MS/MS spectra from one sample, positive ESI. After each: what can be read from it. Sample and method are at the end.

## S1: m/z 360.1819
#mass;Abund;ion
86.096;100;C5H12N+
105.033;859;C7H5O+
106.036;56;
120.081;353;C8H10N+
136.050;76;
149.062;43;
156.069;61;
163.076;999;C10H11O2+
164.080;179;
166.087;180;C9H12NO2+
184.053;95;
186.070;82;
201.123;96;
207.088;54;
210.087;54;
236.069;52;
253.095;79;
258.090;103;
Result: Ion C20H26NO5+, likely [M+H]+ of C20H25NO5; structure open. A better scan would help confirm this. Observed at 0.6 min.
Ranked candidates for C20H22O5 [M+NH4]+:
Di(propylene glycol) dibenzoate, CC(COCC(C)OC(=O)c1ccccc1)OC(=O)c1ccccc1 (0.10)
not listed (0.90)

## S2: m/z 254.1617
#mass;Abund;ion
98.060;71;C5H8NO+
125.071;184;C6H9N2O+
167.118;258;C9H15N2O+ loss of C2H5N3O
194.129;57;C10H16N3O+ loss of CH4N2O
195.113;999;C10H15N2O2+ loss of CH5N3
196.117;88;
254.161;106;C11H20N5O2+ precursor
Result: [M+H]+ of C11H19N5O2; a weak lead is Verpacamide A, NC(N)=NCCCC1NC(=O)C2CCCN2C1=O or something close to it. Observed at 0.4 min.
Ranked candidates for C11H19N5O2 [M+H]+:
Verpacamide A, NC(N)=NCCCC1NC(=O)C2CCCN2C1=O (0.59)
not listed (0.41)

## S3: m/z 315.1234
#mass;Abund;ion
105.034;351;C7H5O+
149.060;999;C9H9O2+
150.063;101;
Result: Tentatively Diethylene glycol dibenzoate, O=C(OCCOCCOC(=O)c1ccccc1)c1ccccc1 (C18H18O5, [M+H]+). Observed at 0.6 min.
Ranked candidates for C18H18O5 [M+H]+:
Diethylene glycol dibenzoate, O=C(OCCOCCOC(=O)c1ccccc1)c1ccccc1 (0.56)
not listed (0.44)

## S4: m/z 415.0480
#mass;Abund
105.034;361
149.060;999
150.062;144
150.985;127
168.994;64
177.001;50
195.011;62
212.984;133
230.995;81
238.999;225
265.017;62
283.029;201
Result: Likely inorganic or metal-containing ion. A better scan would help confirm this. Observed at 0.2 min.

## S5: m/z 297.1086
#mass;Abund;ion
74.023;53;C2H4NO2+
84.081;69;C5H10N+
91.055;85;C7H7+
119.050;186;C8H7O+
121.066;106;C8H9O+
123.044;284;C7H7O2+
136.076;999;C8H10NO+
137.080;112;
147.044;147;C9H7O2+
162.057;42;C9H8NO2+
165.055;408;C9H9O3+
182.081;129;C9H12NO3+
231.144;44;
251.103;43;C12H15N2O4+ loss of CH2O2
Result: Tentatively NC(CC(=O)NC(Cc1ccc(O)cc1)C(=O)O)C(=O)O (C13H16N2O6, [M+H]+). Observed at 0.5 min.
Ranked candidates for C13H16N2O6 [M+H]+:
NC(CC(=O)NC(Cc1ccc(O)cc1)C(=O)O)C(=O)O (0.60)
Aspartyltyrosine, NC(CC(=O)O)C(=O)NC(Cc1ccc(O)cc1)C(=O)O (0.12)
NC(CC(=O)OC(=O)C(N)Cc1ccc(O)cc1)C(=O)O (0.03)
not listed (0.25)

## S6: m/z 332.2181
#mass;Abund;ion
86.097;142;C5H12N+
105.033;274;C7H5O+
149.060;999;C9H9O2+
150.063;87;
185.165;71;C10H21N2O+
Result: Ion C15H30N3O5+, likely [M+H]+ of C15H29N3O5; structure open. A better scan would help confirm this. Observed at 0.8 min.

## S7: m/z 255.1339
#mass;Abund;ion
84.080;214;C5H10N+
94.065;86;C6H8N+
105.034;112;C7H5O+
105.070;385;C8H9+
105.978;82;
122.061;69;C7H8NO+
122.096;83;C8H12N+
133.089;108;
134.097;88;C9H12N+
146.096;79;C10H12N+
148.112;999;C10H14N+
158.096;95;C11H12N+ loss of CH7NO4
164.107;240;C10H14NO+ loss of C2H5NO3
174.022;127;
175.123;240;C11H15N2+ loss of CH4O4
182.117;82;C10H16NO2+ loss of C2H3NO2
191.117;120;C11H15N2O+ loss of CH2O2 + H2O
195.115;68;C10H15N2O2+ loss of C2H4O2
Result: Tentative composition C12H19N2O4+. Observed at 0.7 min.

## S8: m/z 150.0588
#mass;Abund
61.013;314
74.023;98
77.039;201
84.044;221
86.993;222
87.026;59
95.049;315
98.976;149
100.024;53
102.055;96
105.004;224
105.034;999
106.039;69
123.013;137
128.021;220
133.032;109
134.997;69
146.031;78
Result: Ion formula C5H12NO2S+; adduct and structure open. Much of the strong signal is not assigned to this ion. Observed at 0.3 min.

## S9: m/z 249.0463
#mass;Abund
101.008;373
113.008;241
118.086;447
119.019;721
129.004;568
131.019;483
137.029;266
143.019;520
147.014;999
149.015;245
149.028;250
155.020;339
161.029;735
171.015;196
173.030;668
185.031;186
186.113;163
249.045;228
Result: Neutral losses: CH2O2 + H2O to 185.031. Formula: undetermined. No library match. Observed at 0.3 min.

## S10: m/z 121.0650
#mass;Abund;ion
65.039;55;C5H5+ loss of C3H4O
77.039;475;C6H5+ loss of C2H4O
78.045;67;
91.054;366;C7H7+ loss of CH2O
94.041;144;
95.049;500;C6H7O+ loss of C2H2
96.053;60;
102.047;78;
103.054;428;C8H7+ loss of H2O
104.057;50;
105.045;999;
106.048;108;
121.065;101;C8H9O+ precursor
Result: Ion formula C8H9O+; adduct and structure open. Observed at 0.3 min.

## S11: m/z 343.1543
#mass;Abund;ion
105.034;999;C7H5O+
106.037;107;
149.060;59;C9H9O2+
163.076;889;C10H11O2+
164.078;96;
Result: Tentatively Di(propylene glycol) dibenzoate, CC(COCC(C)OC(=O)c1ccccc1)OC(=O)c1ccccc1 (C20H22O5, [M+H]+). Observed at 0.1 min.
Ranked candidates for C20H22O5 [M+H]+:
Di(propylene glycol) dibenzoate, CC(COCC(C)OC(=O)c1ccccc1)OC(=O)c1ccccc1 (0.60)
2-(2-benzoyloxypropoxy)propyl benzoate, CC(COC(=O)c1ccccc1)OCC(C)OC(=O)c1ccccc1 (0.11)
3-(3-benzoyloxypropoxy)propyl benzoate, O=C(OCCCOCCCOC(=O)c1ccccc1)c1ccccc1 (0.10)
2-(1-benzoyloxypropan-2-yloxy)propyl benzoate, CC(COC(=O)c1ccccc1)OC(C)COC(=O)c1ccccc1 (0.09)
not listed (0.10)

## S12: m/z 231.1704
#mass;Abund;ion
69.070;64;C5H9+
70.065;66;C4H8N+
85.029;460;C4H5O2+
86.097;999;C5H12N+
87.100;85;
105.032;185;
106.036;153;
114.053;53;
116.069;124;
121.066;49;C8H9O+
142.121;46;
144.101;102;C7H14NO2+ loss of C4H9NO
146.068;46;
197.008;44;
215.025;49;
Result: [M+H]+ of C11H22N2O3; a weak lead is ValylIsoleucine, CCC(C)C(NC(=O)C(N)C(C)C)C(=O)O or something close to it. Observed at 0.8 min.

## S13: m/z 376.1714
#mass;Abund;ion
86.097;507;C5H12N+
130.050;122;C5H8NO3+
148.061;192;C5H10NO4+
155.118;120;C8H15N2O+
183.114;43;C9H15N2O2+
184.098;70;C9H14NO3+
201.124;999;C9H17N2O3+
202.127;74;
216.123;84;C10H18NO4+
229.118;42;C10H17N2O4+
261.144;52;C11H21N2O5+
Result: [M+H]+ of C15H25N3O8; a weak lead is Asp-Leu-Glu, CC(C)CC(NC(=O)C(N)CC(=O)O)C(=O)NC(CCC(=O)O)C(=O)O or something close to it. Observed at 0.7 min.
Ranked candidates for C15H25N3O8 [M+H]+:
Asp-Ile-Glu, CCC(C)C(NC(=O)C(N)CC(=O)O)C(=O)NC(CCC(=O)O)C(=O)O (0.11)
Asp-Leu-Glu, CC(C)CC(NC(=O)C(N)CC(=O)O)C(=O)NC(CCC(=O)O)C(=O)O (0.09)
CC(C)CC(NC(=O)CC(N)C(=O)O)C(=O)NC(CCC(=O)O)C(=O)O (in silico) (0.04)
not listed (0.76)

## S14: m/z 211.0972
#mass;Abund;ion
77.038;64;C6H5+ phenyl
95.050;109;C6H7O+
105.034;999;C7H5O+ benzoyl
106.037;65;
149.060;478;C9H9O2+ (piece *CCOC(=O)c1ccccc1)
150.064;41;
Result: Likely 2-(2-Hydroxyethoxy)ethyl benzoate, O=C(OCCOCCO)c1ccccc1 (C11H14O4, [M+H]+). Class: Benzene and substituted derivatives. Observed at 0.0 min.
Ranked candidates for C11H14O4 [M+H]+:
2-(2-Hydroxyethoxy)ethyl benzoate, O=C(OCCOCCO)c1ccccc1 (0.75)
not listed (0.25)

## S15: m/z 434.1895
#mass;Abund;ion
127.087;143;C6H11N2O+
159.059;66;C6H11N2OS+
169.098;400;C8H13N2O2+
183.113;51;C9H15N2O2+
201.069;293;
235.058;65;
240.171;75;C12H22N3O2+
257.198;89;C12H25N4O2+
272.143;88;
289.170;59;C12H25N4O2S+
304.115;54;
306.130;77;
323.157;159;
374.170;67;C15H28N5O2S2+ loss of C2H4O2
392.179;181;C15H30N5O3S2+ loss of C2H2O
416.179;97;C17H30N5O3S2+ loss of H2O
417.166;42;C17H29N4O4S2+ loss of NH3
434.189;999;C17H32N5O4S2+ precursor
Result: Ion C17H32N5O4S2+, likely [M+H]+ of C17H31N5O4S2; structure open. Observed at 0.4 min.

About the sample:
Sample origin: Homo sapiens
Mass spectrometer: maXis
Study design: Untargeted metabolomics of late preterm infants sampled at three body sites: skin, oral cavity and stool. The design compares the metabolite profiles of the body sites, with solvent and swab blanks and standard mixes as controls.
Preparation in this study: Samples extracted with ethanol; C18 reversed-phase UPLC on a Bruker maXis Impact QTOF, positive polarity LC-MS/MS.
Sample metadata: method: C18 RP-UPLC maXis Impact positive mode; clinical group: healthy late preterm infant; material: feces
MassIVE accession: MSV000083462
